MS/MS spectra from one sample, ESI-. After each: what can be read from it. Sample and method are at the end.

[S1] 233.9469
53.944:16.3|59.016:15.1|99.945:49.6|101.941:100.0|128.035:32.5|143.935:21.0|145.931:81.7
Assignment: Likely inorganic or metal-containing ion. Estimated probability 0.80. Elutes at 79 s. Collision energy 35.

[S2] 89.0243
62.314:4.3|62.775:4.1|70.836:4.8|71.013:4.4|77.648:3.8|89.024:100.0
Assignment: Ion formula C3H5O3-; adduct and structure open. A better scan would help confirm this. Elutes at 80 s. Collision energy 35.

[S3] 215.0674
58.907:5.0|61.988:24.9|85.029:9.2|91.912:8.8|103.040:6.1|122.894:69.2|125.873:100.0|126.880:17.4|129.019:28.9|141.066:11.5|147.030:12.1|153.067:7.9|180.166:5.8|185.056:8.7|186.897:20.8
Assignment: Ion formula C8H11N2O5-; adduct and structure open. A better scan would help confirm this. Much of the strong signal is not assigned to this ion. The spectrum may be mixed. Elutes at 82 s. Collision energy 35.

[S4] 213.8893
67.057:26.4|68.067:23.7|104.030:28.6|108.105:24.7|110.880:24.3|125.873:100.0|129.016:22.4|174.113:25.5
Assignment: Likely inorganic or metal-containing ion. A better scan would help confirm this. Estimated probability 0.78. Elutes at 81 s. Collision energy 35.

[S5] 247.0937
74.024:56.2 = C2H4NO2-|82.029:26.5 = C4H4NO-|85.040:18.2 = C3H5N2O-|90.078:13.4|113.035:15.1 = C4H5N2O2-|128.035:16.3 = C5H6NO3-|134.169:17.2|134.987:20.2|141.067:92.3 = C6H9N2O2-|149.988:16.9|150.002:14.3|150.008:18.3|178.978:15.1|185.057:100.0 = C7H9N2O4- loss of C2H6O2|236.940:14.9
Assignment: [M-H]- of C9H16N2O6; a weak lead is Glu-Thr, CC(O)C(NC(=O)C(N)CCC(=O)O)C(=O)O or something close to it. Likely class: Carboxylic acids and derivatives. Estimated probability 0.58. Elutes at 79 s. Collision energy 35.
Chance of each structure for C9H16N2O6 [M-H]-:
  58% Glu-Thr, CC(O)C(NC(=O)C(N)CCC(=O)O)C(=O)O
  7% gamma-glutamylthreonine, CC(O)C(NC(=O)CCC(N)C(=O)O)C(=O)O
  35% not listed

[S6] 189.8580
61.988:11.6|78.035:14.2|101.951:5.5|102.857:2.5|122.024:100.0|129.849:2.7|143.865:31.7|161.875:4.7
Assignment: Likely inorganic or metal-containing ion. A better scan would help confirm this. Estimated probability 0.78. The spectrum may be mixed. Elutes at 82 s. Collision energy 35.

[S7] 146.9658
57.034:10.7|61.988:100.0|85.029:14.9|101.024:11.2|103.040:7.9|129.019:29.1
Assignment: No formula scored well. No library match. The spectrum may be mixed. Elutes at 87 s. Collision energy 35.

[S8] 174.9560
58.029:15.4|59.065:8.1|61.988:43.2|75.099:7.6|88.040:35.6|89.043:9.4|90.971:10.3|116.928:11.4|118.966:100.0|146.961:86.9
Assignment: Likely inorganic or metal-containing ion. Estimated probability 0.80. Elutes at 79 s. Collision energy 35.

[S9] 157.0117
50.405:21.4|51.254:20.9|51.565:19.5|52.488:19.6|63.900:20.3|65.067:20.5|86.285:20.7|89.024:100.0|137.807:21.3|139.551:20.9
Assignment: Tentative composition C4H6NaO5-. This ion alone may not settle the call. Much of the strong signal is not assigned to this ion. Elutes at 82 s. Collision energy 35.

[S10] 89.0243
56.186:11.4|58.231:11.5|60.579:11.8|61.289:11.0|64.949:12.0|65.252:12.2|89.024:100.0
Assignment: Tentative composition C3H5O3-. A better scan would help confirm this. Elutes at 85 s. Collision energy 35.

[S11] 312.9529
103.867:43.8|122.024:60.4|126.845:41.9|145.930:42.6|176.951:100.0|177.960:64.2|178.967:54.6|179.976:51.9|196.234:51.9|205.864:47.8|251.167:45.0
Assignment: Likely inorganic or metal-containing ion. Estimated probability 0.65. Elutes at 87 s. Collision energy 35.

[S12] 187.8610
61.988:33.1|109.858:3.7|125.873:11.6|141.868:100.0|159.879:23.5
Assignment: Likely inorganic or metal-containing ion. Estimated probability 0.80. Elutes at 87 s. Collision energy 35.

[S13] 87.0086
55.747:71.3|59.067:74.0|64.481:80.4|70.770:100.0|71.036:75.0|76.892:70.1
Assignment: Tentative composition C3H3O3-. This ion alone may not settle the call. Much of the strong signal is not assigned to this ion. Elutes at 80 s. Collision energy 35.

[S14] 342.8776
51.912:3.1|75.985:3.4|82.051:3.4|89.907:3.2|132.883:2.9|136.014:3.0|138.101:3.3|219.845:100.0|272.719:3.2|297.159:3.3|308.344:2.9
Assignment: Likely inorganic or metal-containing ion. Estimated probability 0.65. Elutes at 87 s. Collision energy 35.

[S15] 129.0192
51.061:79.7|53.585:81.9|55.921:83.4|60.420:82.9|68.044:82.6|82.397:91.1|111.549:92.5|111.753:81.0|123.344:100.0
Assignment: Tentative composition C5H5O4-. This ion alone may not settle the call. Much of the strong signal is not assigned to this ion. Elutes at 85 s. Collision energy 35.

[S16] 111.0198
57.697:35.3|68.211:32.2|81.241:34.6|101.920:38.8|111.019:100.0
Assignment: Ion formula C4H3N2O2-; adduct and structure open. A better scan would help confirm this. Much of the strong signal is not assigned to this ion. Elutes at 84 s. Collision energy 35.

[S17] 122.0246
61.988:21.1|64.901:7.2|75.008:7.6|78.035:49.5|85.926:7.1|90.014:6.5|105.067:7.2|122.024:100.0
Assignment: Ion formula C6H4NO2-; adduct and structure open. Elutes at 84 s. Collision energy 35.

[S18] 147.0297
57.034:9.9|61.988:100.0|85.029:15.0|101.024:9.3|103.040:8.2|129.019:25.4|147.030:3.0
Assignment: Ion formula C5H7O5-; adduct and structure open. Much of the strong signal is not assigned to this ion. Elutes at 84 s. Collision energy 35.

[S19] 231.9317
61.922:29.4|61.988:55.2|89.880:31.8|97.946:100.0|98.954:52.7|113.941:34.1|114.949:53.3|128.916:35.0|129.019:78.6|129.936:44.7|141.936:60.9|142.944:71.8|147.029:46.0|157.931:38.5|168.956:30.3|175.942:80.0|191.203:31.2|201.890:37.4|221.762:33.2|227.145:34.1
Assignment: Likely inorganic or metal-containing ion. Estimated probability 0.80. Elutes at 86 s. Collision energy 35.

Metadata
Sample origin: Vibrio cholerae
MS platform: Thermo Fusion Orbitrap
Material: bacterial cells
Strain: N16961 background
Method: rp neg
Study: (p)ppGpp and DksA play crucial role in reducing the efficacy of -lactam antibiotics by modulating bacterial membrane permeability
